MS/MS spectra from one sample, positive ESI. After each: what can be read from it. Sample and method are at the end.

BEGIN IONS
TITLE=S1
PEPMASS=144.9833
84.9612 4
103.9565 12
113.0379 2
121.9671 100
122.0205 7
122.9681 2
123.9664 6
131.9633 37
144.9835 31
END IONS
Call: Probably not a sample metabolite as such: chromium adduct ion, CrC2H7NO3+. This scan alone may not settle the call. Estimated probability 0.84. RT = 5.8 min

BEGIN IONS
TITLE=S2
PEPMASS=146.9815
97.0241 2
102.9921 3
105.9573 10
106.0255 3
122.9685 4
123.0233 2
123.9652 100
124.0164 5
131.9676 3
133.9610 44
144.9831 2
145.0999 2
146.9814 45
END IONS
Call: Reads as inorganic or metal-containing ion. Estimated probability 0.80. RT = 5.7 min

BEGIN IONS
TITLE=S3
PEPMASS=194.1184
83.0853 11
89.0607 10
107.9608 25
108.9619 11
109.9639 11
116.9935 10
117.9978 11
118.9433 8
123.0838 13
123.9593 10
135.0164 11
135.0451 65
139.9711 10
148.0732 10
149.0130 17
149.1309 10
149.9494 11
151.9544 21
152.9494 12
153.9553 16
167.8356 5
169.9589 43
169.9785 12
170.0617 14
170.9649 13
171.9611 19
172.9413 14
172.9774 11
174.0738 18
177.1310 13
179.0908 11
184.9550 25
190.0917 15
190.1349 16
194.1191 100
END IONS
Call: Best ion formula, uncertain: C11H16NO2+. This scan alone may not settle the call. Much of the strong signal is not assigned to this ion. RT = 5.6 min

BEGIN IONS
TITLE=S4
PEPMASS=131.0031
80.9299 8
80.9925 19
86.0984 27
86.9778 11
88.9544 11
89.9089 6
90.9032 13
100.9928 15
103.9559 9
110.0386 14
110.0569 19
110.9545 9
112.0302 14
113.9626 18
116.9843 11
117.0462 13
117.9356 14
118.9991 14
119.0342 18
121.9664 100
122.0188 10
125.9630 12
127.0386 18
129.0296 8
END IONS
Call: Reads as inorganic or metal-containing ion. This scan alone may not settle the call. Estimated probability 0.72. RT = 5.6 min

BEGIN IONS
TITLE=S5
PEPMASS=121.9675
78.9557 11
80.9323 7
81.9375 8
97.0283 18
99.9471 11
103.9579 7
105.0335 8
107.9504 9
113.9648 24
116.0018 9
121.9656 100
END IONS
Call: Reads as inorganic or metal-containing ion. Estimated probability 0.65. RT = 5.8 min

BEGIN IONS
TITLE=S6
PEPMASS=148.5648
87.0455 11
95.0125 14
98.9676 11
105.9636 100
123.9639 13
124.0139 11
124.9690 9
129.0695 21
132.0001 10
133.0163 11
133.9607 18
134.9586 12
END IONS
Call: No confident match or formula. RT = 5.6 min

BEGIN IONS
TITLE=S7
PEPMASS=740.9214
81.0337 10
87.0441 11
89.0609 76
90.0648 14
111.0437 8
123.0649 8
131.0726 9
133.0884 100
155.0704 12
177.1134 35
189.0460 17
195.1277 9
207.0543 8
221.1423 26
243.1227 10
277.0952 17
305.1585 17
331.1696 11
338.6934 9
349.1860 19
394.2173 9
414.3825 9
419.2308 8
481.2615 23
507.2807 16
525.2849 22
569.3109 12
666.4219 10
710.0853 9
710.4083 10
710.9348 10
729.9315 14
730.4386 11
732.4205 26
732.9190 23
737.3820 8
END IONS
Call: No confident match or formula. RT = 5.1 min

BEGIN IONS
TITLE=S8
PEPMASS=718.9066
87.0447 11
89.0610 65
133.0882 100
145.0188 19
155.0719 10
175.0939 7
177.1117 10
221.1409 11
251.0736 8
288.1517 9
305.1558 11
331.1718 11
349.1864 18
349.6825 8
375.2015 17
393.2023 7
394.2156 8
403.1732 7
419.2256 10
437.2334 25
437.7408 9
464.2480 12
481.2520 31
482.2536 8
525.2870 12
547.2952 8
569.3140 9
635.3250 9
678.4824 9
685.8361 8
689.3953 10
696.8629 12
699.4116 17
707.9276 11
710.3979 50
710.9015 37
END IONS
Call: No confident match or formula. RT = 5.1 min

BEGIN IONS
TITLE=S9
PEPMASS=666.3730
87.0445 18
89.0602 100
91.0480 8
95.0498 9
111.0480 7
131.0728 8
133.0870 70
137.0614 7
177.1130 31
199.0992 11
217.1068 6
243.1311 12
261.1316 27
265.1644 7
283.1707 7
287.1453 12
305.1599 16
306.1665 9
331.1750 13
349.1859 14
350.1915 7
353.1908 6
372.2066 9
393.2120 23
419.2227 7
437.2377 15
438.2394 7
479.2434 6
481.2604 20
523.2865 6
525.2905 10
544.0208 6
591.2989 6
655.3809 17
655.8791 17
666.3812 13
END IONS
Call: Not annotated. RT = 5.1 min

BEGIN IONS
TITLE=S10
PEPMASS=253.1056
80.9476 7
83.0200 6
84.9609 14
98.9885 8
107.0329 7
121.0627 28 C6H10NaO+ (loss of C5H8O4)
123.0428 80 C5H8NaO2+ (loss of C6H10O3)
123.0842 12
137.0596 89 C8H9O2+ (loss of C3H9NaO3)
152.9731 5
163.1448 5
165.0929 6 C10H13O2+ (loss of CH5NaO3)
169.9872 5
173.9860 7
176.1029 6
179.0697 55 C8H12NaO3+ (loss of C3H6O2)
179.1116 9
180.0714 7
187.0084 6
193.0885 6
195.0183 6
195.1034 6 C11H15O3+ (loss of H3NaO2)
196.0586 8
209.0139 7
214.0953 7
216.0500 6
217.9491 7
228.0393 10
237.1793 7
237.2208 6
239.0833 5
239.9874 7
245.8457 7
248.0515 6
251.1280 6
253.1057 100 precursor
END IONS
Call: Best ion formula, uncertain: C11H18NaO5+. This spectrum alone may not be enough to confirm it. Estimated probability 0.68. RT = 5.3 min

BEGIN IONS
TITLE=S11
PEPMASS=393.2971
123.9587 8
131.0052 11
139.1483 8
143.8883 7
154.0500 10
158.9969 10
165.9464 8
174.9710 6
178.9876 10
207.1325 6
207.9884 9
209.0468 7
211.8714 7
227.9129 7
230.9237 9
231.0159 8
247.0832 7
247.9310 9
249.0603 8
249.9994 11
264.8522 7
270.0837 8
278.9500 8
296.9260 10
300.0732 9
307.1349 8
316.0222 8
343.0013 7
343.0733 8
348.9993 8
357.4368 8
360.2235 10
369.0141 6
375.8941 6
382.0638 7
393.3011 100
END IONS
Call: Best ion formula, uncertain: C22H42NaO4+. This ion alone may not settle the call. RT = 5.6 min

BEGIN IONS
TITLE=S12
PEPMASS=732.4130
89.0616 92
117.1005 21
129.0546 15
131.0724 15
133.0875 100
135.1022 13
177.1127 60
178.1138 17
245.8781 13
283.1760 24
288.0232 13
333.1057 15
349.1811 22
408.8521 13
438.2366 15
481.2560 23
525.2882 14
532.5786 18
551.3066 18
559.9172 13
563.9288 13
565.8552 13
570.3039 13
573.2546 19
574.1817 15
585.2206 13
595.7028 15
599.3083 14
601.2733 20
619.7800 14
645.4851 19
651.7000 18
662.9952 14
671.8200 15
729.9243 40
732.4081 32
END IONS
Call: No annotation. RT = 5.2 min

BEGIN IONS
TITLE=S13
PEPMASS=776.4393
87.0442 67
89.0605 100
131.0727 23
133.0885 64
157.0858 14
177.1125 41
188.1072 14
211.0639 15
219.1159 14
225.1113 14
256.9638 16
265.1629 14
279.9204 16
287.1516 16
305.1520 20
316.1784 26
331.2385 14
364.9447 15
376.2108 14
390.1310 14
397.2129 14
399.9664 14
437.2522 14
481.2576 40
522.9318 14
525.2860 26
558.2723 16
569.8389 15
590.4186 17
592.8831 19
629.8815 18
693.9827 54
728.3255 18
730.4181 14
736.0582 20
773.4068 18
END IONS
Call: Unknown. RT = 5.3 min

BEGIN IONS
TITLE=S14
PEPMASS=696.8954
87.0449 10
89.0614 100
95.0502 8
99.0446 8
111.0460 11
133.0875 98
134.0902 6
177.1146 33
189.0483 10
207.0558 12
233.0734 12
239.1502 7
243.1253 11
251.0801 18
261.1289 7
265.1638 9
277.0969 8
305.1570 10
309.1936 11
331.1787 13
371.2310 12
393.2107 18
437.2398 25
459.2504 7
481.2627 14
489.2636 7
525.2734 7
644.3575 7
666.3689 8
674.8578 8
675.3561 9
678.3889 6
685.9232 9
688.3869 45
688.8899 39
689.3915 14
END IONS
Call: No confident match or formula. RT = 5.1 min

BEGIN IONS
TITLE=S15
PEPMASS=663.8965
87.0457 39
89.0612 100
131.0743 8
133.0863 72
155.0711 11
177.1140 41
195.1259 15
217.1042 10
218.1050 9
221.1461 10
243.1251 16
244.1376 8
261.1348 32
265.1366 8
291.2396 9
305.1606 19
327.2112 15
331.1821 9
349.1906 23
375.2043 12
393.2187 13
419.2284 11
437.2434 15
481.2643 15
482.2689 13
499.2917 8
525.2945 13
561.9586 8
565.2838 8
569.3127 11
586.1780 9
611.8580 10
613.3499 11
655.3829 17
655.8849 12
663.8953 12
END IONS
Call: Unknown. RT = 5.1 min

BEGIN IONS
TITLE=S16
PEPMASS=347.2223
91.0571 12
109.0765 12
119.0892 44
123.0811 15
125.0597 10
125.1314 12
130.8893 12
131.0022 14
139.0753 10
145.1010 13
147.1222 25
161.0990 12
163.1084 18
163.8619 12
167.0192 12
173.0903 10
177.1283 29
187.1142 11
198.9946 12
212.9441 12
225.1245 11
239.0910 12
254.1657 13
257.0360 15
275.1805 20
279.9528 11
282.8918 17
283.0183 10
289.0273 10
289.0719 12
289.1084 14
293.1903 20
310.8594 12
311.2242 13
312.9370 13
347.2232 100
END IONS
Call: Best ion formula, uncertain: C21H31O4+. Much of the strong signal is not assigned to this ion. RT = 5.9 min

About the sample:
Species: Mus musculus
Mass spectrometer: maXis 4G
Study design: Plasma from portal vein and peripheral blood of germ-free and specific-pathogen-free mice was profiled to see how the gut microbiota shapes circulating metabolites such as bile acids. Each sample was run undiluted and at 10x dilution.
Extract: methanol
Dose: 10x dilution
Setting: germ-free
Material: peripheral blood plasma
Data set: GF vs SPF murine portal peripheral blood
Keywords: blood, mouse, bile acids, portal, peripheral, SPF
